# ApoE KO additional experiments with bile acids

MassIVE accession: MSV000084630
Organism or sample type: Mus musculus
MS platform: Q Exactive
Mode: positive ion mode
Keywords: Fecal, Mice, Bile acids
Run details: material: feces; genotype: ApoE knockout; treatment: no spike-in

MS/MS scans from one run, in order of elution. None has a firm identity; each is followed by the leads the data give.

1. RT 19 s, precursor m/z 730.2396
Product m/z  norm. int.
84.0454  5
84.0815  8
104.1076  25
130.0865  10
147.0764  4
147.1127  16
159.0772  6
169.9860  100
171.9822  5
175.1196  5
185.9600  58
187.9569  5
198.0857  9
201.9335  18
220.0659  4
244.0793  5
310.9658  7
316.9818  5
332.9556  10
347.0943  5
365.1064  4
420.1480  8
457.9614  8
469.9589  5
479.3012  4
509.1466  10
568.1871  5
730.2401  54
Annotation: Small ions: 147.1127 C6H15N2O2+, 130.0865 C6H12NO2+, 104.1076 C5H14NO+, 84.0815 C5H10N+.

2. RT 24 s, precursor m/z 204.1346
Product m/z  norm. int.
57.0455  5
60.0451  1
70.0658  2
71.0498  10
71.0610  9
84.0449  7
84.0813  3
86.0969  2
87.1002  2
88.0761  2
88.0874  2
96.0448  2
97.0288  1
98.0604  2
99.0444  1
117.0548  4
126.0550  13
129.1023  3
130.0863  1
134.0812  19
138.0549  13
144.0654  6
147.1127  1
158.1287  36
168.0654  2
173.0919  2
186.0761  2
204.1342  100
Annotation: Best ion formula, uncertain: C8H18N3O3+. Confidence 0.74.
Assigned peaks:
57.0455 C2H5N2+
60.0451 C2H6NO+
70.0658 C4H8N+
71.0498 C4H7O+
71.0610 C3H7N2+
84.0449 C4H6NO+
84.0813 C5H10N+
86.0969 C5H12N+
88.0761 C4H10NO+
88.0874 C3H10N3+
96.0448 C5H6NO+
98.0604 C5H8NO+
117.0548 C5H9O3+ loss of C3H9N3
126.0550 C6H8NO2+ loss of C2H10N2O
129.1023 C6H13N2O+ loss of C2H5NO2
134.0812 C5H12NO3+ loss of C3H6N2
144.0654 C6H10NO3+ loss of C2H8N2
158.1287 C7H16N3O+ loss of CH2O2
173.0919 C7H13N2O3+ loss of CH5N
204.1342 C8H18N3O3+ (precursor)

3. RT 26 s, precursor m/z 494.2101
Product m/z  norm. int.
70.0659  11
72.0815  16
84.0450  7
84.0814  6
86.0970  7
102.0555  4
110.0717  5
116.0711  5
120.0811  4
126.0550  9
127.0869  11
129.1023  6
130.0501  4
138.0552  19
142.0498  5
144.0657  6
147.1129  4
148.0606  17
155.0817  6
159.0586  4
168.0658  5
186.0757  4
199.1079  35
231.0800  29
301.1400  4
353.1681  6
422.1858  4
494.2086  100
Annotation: Small ions: 168.0658 C8H10NO3+, 155.0817 C7H11N2O2+, 147.1129 C6H15N2O2+, 144.0657 C6H10NO3+, 142.0498 C6H8NO3+, 138.0552 C7H8NO2+, 130.0501 C5H8NO3+, 129.1023 C6H13N2O+, 127.0869 C6H11N2O+, 126.0550 C6H8NO2+, 120.0811 C8H10N+, 116.0711 C5H10NO2+, 102.0555 C4H8NO2+, 86.0970 C5H12N+, 84.0814 C5H10N+, 84.0450 C4H6NO+, 72.0815 C4H10N+, 70.0659 C4H8N+. Tentative formulas, best first: C27H32N3O4S+ (score 0.14, explains 100%).

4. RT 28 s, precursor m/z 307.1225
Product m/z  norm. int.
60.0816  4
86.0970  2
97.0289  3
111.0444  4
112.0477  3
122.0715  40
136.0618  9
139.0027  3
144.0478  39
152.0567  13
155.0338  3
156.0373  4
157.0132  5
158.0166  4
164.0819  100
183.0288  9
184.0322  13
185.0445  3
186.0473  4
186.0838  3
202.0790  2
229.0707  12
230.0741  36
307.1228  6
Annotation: Ion C14H19N4O2S+, likely [M+H]+ of C14H18N4O2S; structure open. Confidence 0.80.
Assigned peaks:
111.0444 C6H7O2+
122.0715 C6H8N3+
144.0478 C6H10NOS+
164.0819 C8H10N3O+
230.0741 C12H12N3S+ loss of C2H7NO2
307.1228 C14H19N4O2S+ (precursor)
Chance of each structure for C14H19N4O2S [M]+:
CC(=O)OCCc1sc[n+](Cc2cnc(C)nc2N)c1C (0.08)
CC(=O)Nc1ccc(C[n+]2csc(CCO)c2C)c(N)n1 (0.05)
not listed (0.87)

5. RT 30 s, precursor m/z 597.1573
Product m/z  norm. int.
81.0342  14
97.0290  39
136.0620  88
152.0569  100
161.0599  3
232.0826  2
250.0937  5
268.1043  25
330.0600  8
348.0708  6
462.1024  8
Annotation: Tentatively Nc1ncnc2c1ncn2C1OC(COP(=O)(O)OC2C(CO)OC(n3cnc4c(N)ncnc43)C2O)C(O)C1O or a related isomer (C20H25N10O10P, [M+H]+). Class: Purine nucleotides. Confidence 0.52.
Assigned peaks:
81.0342 C5H5O+
97.0290 C5H5O2+
136.0620 C5H6N5+
152.0569 C5H6N5O+
Chance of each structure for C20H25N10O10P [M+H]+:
Nc1ncnc2c1ncn2C1OC(COP(=O)(O)OC2C(CO)OC(n3cnc4c(N)ncnc43)C2O)C(O)C1O (0.32)
Nc1ncnc2c1ncn2C1OC(COP(=O)(O)OC2C(O)C(CO)OC2n2cnc3c(N)ncnc32)C(O)C1O (0.10)
Nc1ncnc2c1ncn2C1OC(COP(=O)(O)OCC2OC(n3cnc4c(N)ncnc43)C(O)C2O)C(O)C1O (0.04)
COC1OC(n2cnc3c(N)ncnc32)C(O)C1OP(=O)(O)OCC1OC(n2cnc3c(N)ncnc32)C(O)C1O (0.04)
not listed (0.50)

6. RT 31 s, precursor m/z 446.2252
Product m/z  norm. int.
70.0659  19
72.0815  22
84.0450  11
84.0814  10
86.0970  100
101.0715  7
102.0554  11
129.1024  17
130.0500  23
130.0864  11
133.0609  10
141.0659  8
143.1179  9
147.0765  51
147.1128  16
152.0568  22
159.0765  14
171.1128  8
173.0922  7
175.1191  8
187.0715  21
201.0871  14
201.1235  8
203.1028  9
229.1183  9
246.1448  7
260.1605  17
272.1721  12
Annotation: Ion C18H32N5O8+, likely [M+H]+ of C18H31N5O8; structure open. Confidence 0.76.
Assigned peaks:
70.0659 C4H8N+
72.0815 C4H10N+
84.0450 C4H6NO+
84.0814 C5H10N+
86.0970 C5H12N+
101.0715 C4H9N2O+
102.0554 C4H8NO2+
129.1024 C6H13N2O+
130.0500 C5H8NO3+
130.0864 C6H12NO2+
133.0609 C4H9N2O3+
141.0659 C6H9N2O2+
143.1179 C7H15N2O+
147.0765 C5H11N2O3+
147.1128 C6H15N2O2+
152.0568 C5H6N5O+
159.0765 C6H11N2O3+
171.1128 C8H15N2O2+
173.0922 C7H13N2O3+
175.1191 C6H15N4O2+
187.0715 C7H11N2O4+
201.0871 C8H13N2O4+
201.1235 C9H17N2O3+
203.1028 C8H15N2O4+
229.1183 C10H17N2O4+
246.1448 C10H20N3O4+
260.1605 C11H22N3O4+
272.1721 C11H22N5O3+

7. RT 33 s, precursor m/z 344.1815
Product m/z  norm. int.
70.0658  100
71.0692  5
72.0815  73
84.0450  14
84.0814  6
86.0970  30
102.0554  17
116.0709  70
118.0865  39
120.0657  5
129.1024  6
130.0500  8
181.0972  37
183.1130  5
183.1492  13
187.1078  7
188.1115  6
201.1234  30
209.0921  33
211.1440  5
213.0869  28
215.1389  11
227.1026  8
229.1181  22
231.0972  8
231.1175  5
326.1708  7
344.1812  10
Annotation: [M+H]+ of C15H25N3O6; probably Glu-Val-Pro, CC(C)C(NC(=O)C(N)CCC(=O)O)C(=O)N1CCCC1C(=O)O or a near isomer. Confidence 0.72.
Assigned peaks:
70.0658 C4H8N+
72.0815 C4H10N+
84.0450 C4H6NO+
84.0814 C5H10N+
86.0970 C5H12N+
102.0554 C4H8NO2+
116.0709 C5H10NO2+
118.0865 C5H12NO2+
120.0657 C4H10NO3+
129.1024 C6H13N2O+
130.0500 C5H8NO3+
181.0972 C9H13N2O2+
183.1130 C9H15N2O2+
183.1492 C10H19N2O+
187.1078 C8H15N2O3+
201.1234 C9H17N2O3+
209.0921 C10H13N2O3+
211.1440 C11H19N2O2+
213.0869 C9H13N2O4+
215.1389 C10H19N2O3+
227.1026 C10H15N2O4+
229.1181 C10H17N2O4+
231.0972 C9H15N2O5+
326.1708 C15H24N3O5+ loss of H2O
344.1812 C15H26N3O6+ (precursor)
Chance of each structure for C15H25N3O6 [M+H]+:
Glu-Val-Pro, CC(C)C(NC(=O)C(N)CCC(=O)O)C(=O)N1CCCC1C(=O)O (0.72)
Glu-Pro-Val, CC(C)C(NC(=O)C1CCCN1C(=O)C(N)CCC(=O)O)C(=O)O (0.04)
not listed (0.24)

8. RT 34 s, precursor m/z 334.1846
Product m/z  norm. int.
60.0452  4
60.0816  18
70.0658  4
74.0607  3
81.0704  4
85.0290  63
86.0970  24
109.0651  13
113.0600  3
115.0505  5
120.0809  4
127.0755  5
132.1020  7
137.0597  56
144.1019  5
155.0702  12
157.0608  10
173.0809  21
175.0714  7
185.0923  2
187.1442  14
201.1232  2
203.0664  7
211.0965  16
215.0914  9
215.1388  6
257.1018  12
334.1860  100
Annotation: Probably CAR 8:1;O3, C15H27NO7, as [M+H]+. Confidence 0.82.
Assigned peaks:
60.0452 C2H6NO+
60.0816 C3H10N+
70.0658 C4H8N+
74.0607 C3H8NO+
81.0704 C6H9+
85.0290 C4H5O2+
86.0970 C5H12N+
109.0651 C7H9O+
113.0600 C6H9O2+
120.0809 C8H10N+
127.0755 C7H11O2+
132.1020 C6H14NO2+
137.0597 C8H9O2+
144.1019 C7H14NO2+
155.0702 C8H11O3+
173.0809 C8H13O4+
215.0914 C10H15O5+
257.1018 C12H17O6+ loss of C3H11NO
334.1860 C15H28NO7+ (precursor)

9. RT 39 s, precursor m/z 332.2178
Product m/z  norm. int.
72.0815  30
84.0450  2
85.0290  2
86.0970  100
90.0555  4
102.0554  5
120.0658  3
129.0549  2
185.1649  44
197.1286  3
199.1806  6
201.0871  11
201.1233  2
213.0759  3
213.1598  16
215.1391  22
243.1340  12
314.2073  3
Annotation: Tentatively Leu-Val-Thr, CC(C)CC(N)C(=O)NC(C(=O)NC(C(=O)O)C(C)O)C(C)C or a related isomer (C15H29N3O5, [M+H]+). Confidence 0.50.
Assigned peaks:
72.0815 C4H10N+
86.0970 C5H12N+
90.0555 C3H8NO2+
102.0554 C4H8NO2+
185.1649 C10H21N2O+
199.1806 C11H23N2O+
201.0871 C8H13N2O4+
213.1598 C11H21N2O2+
215.1391 C10H19N2O3+
243.1340 C11H19N2O4+ loss of C4H11NO
Chance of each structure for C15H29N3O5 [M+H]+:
Leu-Val-Thr, CC(C)CC(N)C(=O)NC(C(=O)NC(C(=O)O)C(C)O)C(C)C (0.09)
Val-Leu-Thr, CC(C)CC(NC(=O)C(N)C(C)C)C(=O)NC(C(=O)O)C(C)O (0.05)
Ile-Val-Thr, CCC(C)C(N)C(=O)NC(C(=O)NC(C(=O)O)C(C)O)C(C)C (0.04)
not listed (0.82)

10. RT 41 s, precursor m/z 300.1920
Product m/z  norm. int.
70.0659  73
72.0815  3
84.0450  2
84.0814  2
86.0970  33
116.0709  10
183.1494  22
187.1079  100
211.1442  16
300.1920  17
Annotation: Ion C14H26N3O4+, likely [M+H]+ of C14H25N3O4; structure open. Class: Carboxylic acids and derivatives. Confidence 1.00.
Assigned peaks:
70.0659 C4H8N+
86.0970 C5H12N+
116.0709 C5H10NO2+
183.1494 C10H19N2O+
187.1079 C8H15N2O3+
211.1442 C11H19N2O2+ loss of C3H7NO2
300.1920 C14H26N3O4+ (precursor)
Chance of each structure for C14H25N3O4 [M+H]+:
Ile-Pro-Ala, CCC(C)C(N)C(=O)N1CCCC1C(=O)NC(C)C(=O)O (0.16)
Leu-Pro-Ala, CC(C)CC(N)C(=O)N1CCCC1C(=O)NC(C)C(=O)O (0.11)
not listed (0.73)

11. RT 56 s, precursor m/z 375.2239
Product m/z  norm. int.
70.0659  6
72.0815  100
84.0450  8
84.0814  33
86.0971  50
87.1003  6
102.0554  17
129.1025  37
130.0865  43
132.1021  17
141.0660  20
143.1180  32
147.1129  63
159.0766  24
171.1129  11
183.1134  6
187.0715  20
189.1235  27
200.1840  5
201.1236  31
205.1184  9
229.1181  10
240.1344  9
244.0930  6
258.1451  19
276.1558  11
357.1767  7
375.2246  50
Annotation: Best ion formula, uncertain: C16H31N4O6+. This spectrum alone may not be enough to confirm it. Confidence 0.52.
Assigned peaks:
70.0659 C4H8N+
72.0815 C4H10N+
84.0450 C4H6NO+
84.0814 C5H10N+
86.0971 C5H12N+
102.0554 C4H8NO2+
129.1025 C6H13N2O+
130.0865 C6H12NO2+
132.1021 C6H14NO2+
141.0660 C6H9N2O2+
143.1180 C7H15N2O+
147.1129 C6H15N2O2+
159.0766 C6H11N2O3+
171.1129 C8H15N2O2+
183.1134 C9H15N2O2+
187.0715 C7H11N2O4+
189.1235 C8H17N2O3+
201.1236 C9H17N2O3+
205.1184 C8H17N2O4+
229.1181 C10H17N2O4+
240.1344 C11H18N3O3+
244.0930 C9H14N3O5+
258.1451 C11H20N3O4+
276.1558 C11H22N3O5+ loss of C5H9NO
375.2246 C16H31N4O6+ (precursor)

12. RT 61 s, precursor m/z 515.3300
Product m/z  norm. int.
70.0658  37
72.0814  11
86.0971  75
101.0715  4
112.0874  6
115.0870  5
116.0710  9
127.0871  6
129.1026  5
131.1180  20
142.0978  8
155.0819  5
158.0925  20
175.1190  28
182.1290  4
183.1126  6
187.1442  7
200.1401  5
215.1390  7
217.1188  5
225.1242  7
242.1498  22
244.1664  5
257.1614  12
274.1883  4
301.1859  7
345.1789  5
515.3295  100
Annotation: Best ion formula, uncertain: C22H43N8O6+. Confidence 0.71.
Assigned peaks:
70.0658 C4H8N+
72.0814 C4H10N+
86.0971 C5H12N+
101.0715 C4H9N2O+
112.0874 C5H10N3+
115.0870 C5H11N2O+
116.0710 C5H10NO2+
127.0871 C6H11N2O+
129.1026 C6H13N2O+
131.1180 C6H15N2O+
142.0978 C6H12N3O+
155.0819 C7H11N2O2+
158.0925 C6H12N3O2+
175.1190 C6H15N4O2+
182.1290 C9H16N3O+
183.1126 C9H15N2O2+
187.1442 C9H19N2O2+
200.1401 C9H18N3O2+
215.1390 C10H19N2O3+
217.1188 C9H17N2O4+
225.1242 C11H17N2O3+
242.1498 C11H20N3O3+
244.1664 C11H22N3O3+
257.1614 C11H21N4O3+
274.1883 C11H24N5O3+
515.3295 C22H43N8O6+ (precursor)

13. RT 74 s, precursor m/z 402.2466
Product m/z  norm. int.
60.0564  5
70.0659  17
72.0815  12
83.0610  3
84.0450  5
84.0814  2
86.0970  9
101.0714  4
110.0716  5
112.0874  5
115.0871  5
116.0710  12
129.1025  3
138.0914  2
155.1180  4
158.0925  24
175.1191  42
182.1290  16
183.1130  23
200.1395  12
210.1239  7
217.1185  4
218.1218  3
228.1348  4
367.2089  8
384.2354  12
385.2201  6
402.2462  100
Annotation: Tentatively glutaminylvalylarginine, CC(C)C(NC(=O)C(N)CCC(N)=O)C(=O)NC(CCCN=C(N)N)C(=O)O or a related isomer (C16H31N7O5, [M+H]+). Confidence 0.67.
Assigned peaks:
70.0659 C4H8N+
72.0815 C4H10N+
83.0610 C4H7N2+
84.0450 C4H6NO+
84.0814 C5H10N+
86.0970 C5H12N+
101.0714 C4H9N2O+
110.0716 C5H8N3+
112.0874 C5H10N3+
115.0871 C5H11N2O+
116.0710 C5H10NO2+
129.1025 C6H13N2O+
138.0914 C8H12NO+
155.1180 C8H15N2O+
158.0925 C6H12N3O2+
175.1191 C6H15N4O2+
182.1290 C9H16N3O+
183.1130 C9H15N2O2+
200.1395 C9H18N3O2+
210.1239 C10H16N3O2+
217.1185 C9H17N2O4+
228.1348 C10H18N3O3+
367.2089 C16H27N6O4+ loss of H2O + NH3
384.2354 C16H30N7O4+ loss of H2O
385.2201 C16H29N6O5+ loss of NH3
402.2462 C16H32N7O5+ (precursor)
Chance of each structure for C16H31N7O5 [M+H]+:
glutaminylvalylarginine, CC(C)C(NC(=O)C(N)CCC(N)=O)C(=O)NC(CCCN=C(N)N)C(=O)O (0.67)
not listed (0.33)

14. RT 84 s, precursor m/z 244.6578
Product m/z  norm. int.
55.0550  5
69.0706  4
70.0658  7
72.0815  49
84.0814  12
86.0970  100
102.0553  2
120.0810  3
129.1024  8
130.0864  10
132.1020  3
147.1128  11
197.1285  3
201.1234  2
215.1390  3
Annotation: Unknown.

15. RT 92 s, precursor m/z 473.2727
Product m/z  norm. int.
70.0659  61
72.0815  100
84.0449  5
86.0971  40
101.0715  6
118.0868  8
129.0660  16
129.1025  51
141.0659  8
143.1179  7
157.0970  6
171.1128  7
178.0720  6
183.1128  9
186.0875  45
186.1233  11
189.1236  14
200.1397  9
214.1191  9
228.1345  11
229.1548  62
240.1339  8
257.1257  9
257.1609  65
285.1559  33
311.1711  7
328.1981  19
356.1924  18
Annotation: Best ion formula, uncertain: C20H37N6O7+. Confidence 0.54.
Assigned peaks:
70.0659 C4H8N+
72.0815 C4H10N+
84.0449 C4H6NO+
86.0971 C5H12N+
101.0715 C4H9N2O+
118.0868 C5H12NO2+
129.0660 C5H9N2O2+
129.1025 C6H13N2O+
141.0659 C6H9N2O2+
143.1179 C7H15N2O+
157.0970 C7H13N2O2+
171.1128 C8H15N2O2+
183.1128 C9H15N2O2+
186.0875 C7H12N3O3+
186.1233 C8H16N3O2+
189.1236 C8H17N2O3+
200.1397 C9H18N3O2+
214.1191 C9H16N3O3+
228.1345 C10H18N3O3+
229.1548 C11H21N2O3+
240.1339 C11H18N3O3+
257.1257 C10H17N4O4+
257.1609 C11H21N4O3+
285.1559 C12H21N4O4+
311.1711 C14H23N4O4+
328.1981 C14H26N5O4+
356.1924 C15H26N5O5+
Chance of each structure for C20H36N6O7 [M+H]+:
CCC(C)C(NC(=O)CNC(=O)C(NC(=O)CNC(=O)C(N)CCC(N)=O)C(C)C)C(=O)O (in silico) (0.11)
not listed (0.89)

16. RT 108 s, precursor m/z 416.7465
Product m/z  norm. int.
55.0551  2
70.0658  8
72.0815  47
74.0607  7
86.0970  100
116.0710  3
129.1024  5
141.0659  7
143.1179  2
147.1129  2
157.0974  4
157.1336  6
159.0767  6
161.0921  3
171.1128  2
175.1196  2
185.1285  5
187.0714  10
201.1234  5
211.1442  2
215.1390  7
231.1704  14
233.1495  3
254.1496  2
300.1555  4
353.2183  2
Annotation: Small ions: 159.0767 C6H11N2O3+, 157.1336 C8H17N2O+, 141.0659 C6H9N2O2+, 86.0970 C5H12N+, 74.0607 C3H8NO+, 72.0815 C4H10N+, 70.0658 C4H8N+.

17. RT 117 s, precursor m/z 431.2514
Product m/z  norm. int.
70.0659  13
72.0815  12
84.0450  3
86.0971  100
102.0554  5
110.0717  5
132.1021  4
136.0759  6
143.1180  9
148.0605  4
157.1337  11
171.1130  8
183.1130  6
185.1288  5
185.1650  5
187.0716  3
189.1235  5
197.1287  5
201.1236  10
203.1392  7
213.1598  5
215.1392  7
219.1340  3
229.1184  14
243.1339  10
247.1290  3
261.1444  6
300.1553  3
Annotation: Tentatively CCC(C)C(N)C(=O)NC(C)C(=O)NC(C(=O)NC(CCC(=O)O)C(=O)O)C(C)C or a related isomer (C19H34N4O7, [M+H]+). Confidence 0.51.
Assigned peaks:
70.0659 C4H8N+
72.0815 C4H10N+
86.0971 C5H12N+
102.0554 C4H8NO2+
110.0717 C5H8N3+
136.0759 C8H10NO+
143.1180 C7H15N2O+
148.0605 C5H10NO4+
157.1337 C8H17N2O+
171.1130 C8H15N2O2+
183.1130 C9H15N2O2+
185.1288 C9H17N2O2+
185.1650 C10H21N2O+
189.1235 C8H17N2O3+
197.1287 C10H17N2O2+
201.1236 C9H17N2O3+
203.1392 C9H19N2O3+
213.1598 C11H21N2O2+
215.1392 C10H19N2O3+
229.1184 C10H17N2O4+
243.1339 C11H19N2O4+
261.1444 C11H21N2O5+

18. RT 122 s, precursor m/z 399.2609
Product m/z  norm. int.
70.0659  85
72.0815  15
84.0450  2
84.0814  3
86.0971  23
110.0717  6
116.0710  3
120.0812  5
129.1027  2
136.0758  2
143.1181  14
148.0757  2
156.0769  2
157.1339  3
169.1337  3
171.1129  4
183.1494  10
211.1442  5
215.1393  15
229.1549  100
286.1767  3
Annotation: Tentatively CCC(C)C(NC(=O)C1CCCN1C(=O)C(NC(=O)C(C)N)C(C)C)C(=O)O or a related isomer (C19H34N4O5, [M+H]+). Class: Polypeptides. Confidence 0.52.
Assigned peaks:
70.0659 C4H8N+
72.0815 C4H10N+
86.0971 C5H12N+
110.0717 C5H8N3+
120.0812 C8H10N+
143.1181 C7H15N2O+
171.1129 C8H15N2O2+
183.1494 C10H19N2O+
211.1442 C11H19N2O2+
215.1393 C10H19N2O3+
229.1549 C11H21N2O3+
Chance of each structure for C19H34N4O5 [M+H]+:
CCC(C)C(NC(=O)C1CCCN1C(=O)C(NC(=O)C(C)N)C(C)C)C(=O)O (0.12)
CCC(C)C(NC(=O)C1CCCN1C(=O)C(C)NC(=O)C(N)C(C)C)C(=O)O (in silico) (0.04)
not listed (0.84)

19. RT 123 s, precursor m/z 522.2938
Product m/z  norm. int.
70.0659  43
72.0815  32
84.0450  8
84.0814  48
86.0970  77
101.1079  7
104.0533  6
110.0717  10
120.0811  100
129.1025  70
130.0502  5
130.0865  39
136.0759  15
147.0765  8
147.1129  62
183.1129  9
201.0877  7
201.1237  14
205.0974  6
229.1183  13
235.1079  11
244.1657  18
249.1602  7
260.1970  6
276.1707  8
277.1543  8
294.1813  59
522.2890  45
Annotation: Ion C25H40N5O7+, likely [M+H]+ of C25H39N5O7; structure open. Class: Polypeptides. Confidence 0.85.
Assigned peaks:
70.0659 C4H8N+
72.0815 C4H10N+
84.0450 C4H6NO+
84.0814 C5H10N+
86.0970 C5H12N+
101.1079 C5H13N2+
110.0717 C5H8N3+
120.0811 C8H10N+
129.1025 C6H13N2O+
130.0502 C5H8NO3+
130.0865 C6H12NO2+
136.0759 C8H10NO+
147.0765 C5H11N2O3+
147.1129 C6H15N2O2+
183.1129 C9H15N2O2+
201.0877 C8H13N2O4+
201.1237 C9H17N2O3+
205.0974 C11H13N2O2+
229.1183 C10H17N2O4+
235.1079 C12H15N2O3+
244.1657 C11H22N3O3+
249.1602 C14H21N2O2+
260.1970 C12H26N3O3+
276.1707 C15H22N3O2+
277.1543 C15H21N2O3+
294.1813 C15H24N3O3+
522.2890 C25H40N5O7+ (precursor)
